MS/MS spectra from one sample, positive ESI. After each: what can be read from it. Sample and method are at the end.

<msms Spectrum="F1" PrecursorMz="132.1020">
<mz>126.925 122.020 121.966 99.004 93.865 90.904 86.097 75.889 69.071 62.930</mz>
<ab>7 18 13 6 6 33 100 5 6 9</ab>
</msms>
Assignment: [M+H]+ of C6H13NO2; a weak lead is Leucine, CC(C)CC(N)C(=O)O or something close to it. Class: Carboxylic acids and derivatives. (p = 0.56). tR 12.9 min.
Annotated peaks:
86.097 C5H12N+ (CH2O2 lost)
69.071 C5H9+ (CH5NO2 lost)
Ranked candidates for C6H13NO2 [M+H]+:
Leucine, CC(C)CC(N)C(=O)O: 0.56
Isoleucine, CCC(C)C(N)C(=O)O: 0.10
something else: 0.34

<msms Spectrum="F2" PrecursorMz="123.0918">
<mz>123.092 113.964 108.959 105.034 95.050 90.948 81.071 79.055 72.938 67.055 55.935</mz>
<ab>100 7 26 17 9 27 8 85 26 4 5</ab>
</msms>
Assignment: Best ion formula, uncertain: C7H11N2+. The call may need more than this one scan. tR 13.0 min.

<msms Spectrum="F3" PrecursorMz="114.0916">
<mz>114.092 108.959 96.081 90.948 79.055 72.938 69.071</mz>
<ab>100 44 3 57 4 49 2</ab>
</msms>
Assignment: Best ion formula, uncertain: C6H12NO+. Much of the strong signal is not assigned to this ion. tR 13.0 min.

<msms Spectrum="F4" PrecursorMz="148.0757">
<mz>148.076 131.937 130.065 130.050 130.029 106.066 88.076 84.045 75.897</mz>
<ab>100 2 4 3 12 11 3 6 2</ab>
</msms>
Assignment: C9H10NO+; most likely C9H9NO as [M+H]+. No structure assigned. tR 13.0 min.

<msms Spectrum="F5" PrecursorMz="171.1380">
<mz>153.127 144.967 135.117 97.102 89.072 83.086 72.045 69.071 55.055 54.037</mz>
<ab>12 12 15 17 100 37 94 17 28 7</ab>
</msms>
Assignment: Ion formula C10H19O2+; adduct and structure open. A better scan would help confirm this. tR 13.0 min.

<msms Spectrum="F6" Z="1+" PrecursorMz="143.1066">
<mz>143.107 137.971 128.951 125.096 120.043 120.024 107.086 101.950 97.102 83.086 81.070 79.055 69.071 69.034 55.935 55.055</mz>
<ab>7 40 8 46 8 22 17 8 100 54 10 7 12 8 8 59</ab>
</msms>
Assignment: Tentatively gamma-Octanolactone, CCCCC1CCC(=O)O1 (C8H14O2, [M+H]+). Class: Lactones. (p = 0.51). tR 13.0 min.
Annotated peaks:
143.107 C8H15O2+ (precursor)
125.096 C8H13O+ (H2O lost)
107.086 C8H11+ (2 H2O lost)
97.102 C7H13+ (CH2O2 lost)
83.086 C6H11+ (C2H4O2 lost)
81.070 C6H9+ (C2H6O2 lost)
79.055 C6H7+ (C2H8O2 lost)
69.071 C5H9+ (C3H6O2 lost)
69.034 C4H5O+ (C4H10O lost)
55.055 C4H7+ (C4H8O2 lost)
Ranked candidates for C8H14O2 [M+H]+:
gamma-Octanolactone, CCCCC1CCC(=O)O1: 0.51
CCCC1CCCC(=O)O1: 0.17
something else: 0.32

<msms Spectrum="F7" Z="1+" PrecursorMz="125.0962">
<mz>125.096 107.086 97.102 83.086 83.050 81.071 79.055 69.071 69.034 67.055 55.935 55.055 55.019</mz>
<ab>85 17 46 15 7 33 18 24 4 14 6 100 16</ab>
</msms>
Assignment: C8H13O+; most likely C8H12O as [M+H]+. No structure assigned. (p = 0.78). tR 13.1 min.
Annotated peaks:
125.096 C8H13O+ (precursor)
107.086 C8H11+ (H2O lost)
97.102 C7H13+ (CO lost)
83.086 C6H11+ (C2H2O lost)
83.050 C5H7O+ (C3H6 lost)
81.071 C6H9+ (C2H4O lost)
79.055 C6H7+ (C2H6O lost)
69.071 C5H9+ (C3H4O lost)
69.034 C4H5O+ (C4H8 lost)
67.055 C5H7+ (C3H6O lost)
55.055 C4H7+ (C4H6O lost)
55.019 C3H3O+ (C5H10 lost)

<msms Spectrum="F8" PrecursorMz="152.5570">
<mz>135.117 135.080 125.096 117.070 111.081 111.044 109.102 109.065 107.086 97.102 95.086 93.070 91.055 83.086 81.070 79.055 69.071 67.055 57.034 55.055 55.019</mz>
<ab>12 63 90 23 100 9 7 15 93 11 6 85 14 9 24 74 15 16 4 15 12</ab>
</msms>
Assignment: No confident match or formula. tR 13.1 min.

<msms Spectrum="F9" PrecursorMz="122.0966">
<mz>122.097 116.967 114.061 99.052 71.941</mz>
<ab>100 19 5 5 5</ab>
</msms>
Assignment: Best ion formula, uncertain: C8H12N+. A better scan would help confirm this. tR 13.3 min.

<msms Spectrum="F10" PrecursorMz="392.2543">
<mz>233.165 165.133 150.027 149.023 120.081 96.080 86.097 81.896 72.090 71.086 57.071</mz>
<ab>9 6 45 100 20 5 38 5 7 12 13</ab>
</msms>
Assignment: [M+H]+ of C21H33N3O4; a weak lead is Leu-Leu-Phe, CC(C)CC(N)C(=O)NC(CC(C)C)C(=O)NC(Cc1ccccc1)C(=O)O or something close to it. Class: Polypeptides. A better scan would help confirm this. (p = 0.52). tR 13.3 min.
Annotated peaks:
233.165 C14H21N2O+
149.023 C8H5O3+
120.081 C8H10N+
96.080 C6H10N+
86.097 C5H12N+
71.086 C5H11+
57.071 C4H9+
Ranked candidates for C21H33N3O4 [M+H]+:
Leu-Leu-Phe, CC(C)CC(N)C(=O)NC(CC(C)C)C(=O)NC(Cc1ccccc1)C(=O)O: 0.21
Leu-Ile-Phe, CCC(C)C(NC(=O)C(N)CC(C)C)C(=O)NC(Cc1ccccc1)C(=O)O: 0.09
Ile-Leu-Phe, CCC(C)C(N)C(=O)NC(CC(C)C)C(=O)NC(Cc1ccccc1)C(=O)O: 0.05
Ile-Ile-Phe, CCC(C)C(N)C(=O)NC(C(=O)NC(Cc1ccccc1)C(=O)O)C(C)CC: 0.05
something else: 0.60

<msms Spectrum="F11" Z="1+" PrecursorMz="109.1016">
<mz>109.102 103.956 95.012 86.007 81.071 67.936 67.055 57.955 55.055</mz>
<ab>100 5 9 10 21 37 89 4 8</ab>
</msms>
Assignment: Mass differences fit C2H4 to 81.071, C3H6 to 67.055. tR 13.4 min.

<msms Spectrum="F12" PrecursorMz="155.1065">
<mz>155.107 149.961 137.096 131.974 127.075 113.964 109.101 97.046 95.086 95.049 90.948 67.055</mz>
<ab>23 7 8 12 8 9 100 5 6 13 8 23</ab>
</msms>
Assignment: C9H15O2+; most likely C9H14O2 as [M+H]+. No structure assigned. (p = 0.89). tR 13.4 min.
Annotated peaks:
155.107 C9H15O2+ (precursor)
137.096 C9H13O+ (H2O lost)
127.075 C7H11O2+ (C2H4 lost)
109.101 C8H13+ (CH2O2 lost)
95.086 C7H11+ (C2H4O2 lost)
95.049 C6H7O+ (C3H8O lost)
67.055 C5H7+ (C4H8O2 lost)

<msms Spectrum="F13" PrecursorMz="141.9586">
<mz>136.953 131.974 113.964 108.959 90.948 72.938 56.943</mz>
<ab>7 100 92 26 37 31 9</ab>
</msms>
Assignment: Likely inorganic or metal-containing ion. (p = 0.80). tR 13.4 min.

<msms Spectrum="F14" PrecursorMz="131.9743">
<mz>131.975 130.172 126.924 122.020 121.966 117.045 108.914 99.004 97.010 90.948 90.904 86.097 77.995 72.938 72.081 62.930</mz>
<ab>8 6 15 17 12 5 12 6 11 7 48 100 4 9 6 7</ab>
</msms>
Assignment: Likely inorganic or metal-containing ion. A better scan would help confirm this. (p = 0.78). tR 13.5 min.

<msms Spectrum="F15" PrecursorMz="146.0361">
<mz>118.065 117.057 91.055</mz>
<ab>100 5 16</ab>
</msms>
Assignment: Low-mass fragments fit 91.055 C7H7+. tR 13.5 min.

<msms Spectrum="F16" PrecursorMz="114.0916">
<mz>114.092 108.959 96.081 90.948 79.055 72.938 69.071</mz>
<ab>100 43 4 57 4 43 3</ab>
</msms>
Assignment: Best ion formula, uncertain: C6H12NO+. Much of the strong signal is not assigned to this ion. tR 13.5 min.

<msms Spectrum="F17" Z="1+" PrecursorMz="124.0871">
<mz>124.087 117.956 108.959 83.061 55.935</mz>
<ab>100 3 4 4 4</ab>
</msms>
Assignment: Best ion formula, uncertain: C6H10N3+. A better scan would help confirm this. tR 13.5 min.

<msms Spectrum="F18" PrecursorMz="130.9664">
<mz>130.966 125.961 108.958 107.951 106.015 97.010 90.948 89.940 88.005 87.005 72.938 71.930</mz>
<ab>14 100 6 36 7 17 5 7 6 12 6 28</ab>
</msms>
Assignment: Likely inorganic or metal-containing ion. (p = 0.80). tR 13.5 min.

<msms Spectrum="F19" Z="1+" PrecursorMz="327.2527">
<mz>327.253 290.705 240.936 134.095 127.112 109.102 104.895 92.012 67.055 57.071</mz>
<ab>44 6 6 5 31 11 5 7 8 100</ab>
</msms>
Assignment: Best ion formula, uncertain: C19H35O4+. tR 13.5 min.
Annotated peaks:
327.253 C19H35O4+ (precursor)
127.112 C8H15O+
109.102 C8H13+
67.055 C5H7+
57.071 C4H9+

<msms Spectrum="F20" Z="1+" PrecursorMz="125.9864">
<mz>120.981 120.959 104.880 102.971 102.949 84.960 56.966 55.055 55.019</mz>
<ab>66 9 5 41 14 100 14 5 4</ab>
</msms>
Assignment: Likely inorganic or metal-containing ion. (p = 0.80). tR 13.6 min.

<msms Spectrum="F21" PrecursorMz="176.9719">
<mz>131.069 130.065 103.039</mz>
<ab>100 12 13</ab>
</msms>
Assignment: No confident match or formula. tR 13.6 min.

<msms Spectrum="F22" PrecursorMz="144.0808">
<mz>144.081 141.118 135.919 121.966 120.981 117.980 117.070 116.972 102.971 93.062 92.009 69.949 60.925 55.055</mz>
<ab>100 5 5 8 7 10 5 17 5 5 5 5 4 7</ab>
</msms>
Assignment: Best ion formula, uncertain: C10H10N+. The call may need more than this one scan. tR 13.6 min.

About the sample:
Acquired on: Q Exactive
Run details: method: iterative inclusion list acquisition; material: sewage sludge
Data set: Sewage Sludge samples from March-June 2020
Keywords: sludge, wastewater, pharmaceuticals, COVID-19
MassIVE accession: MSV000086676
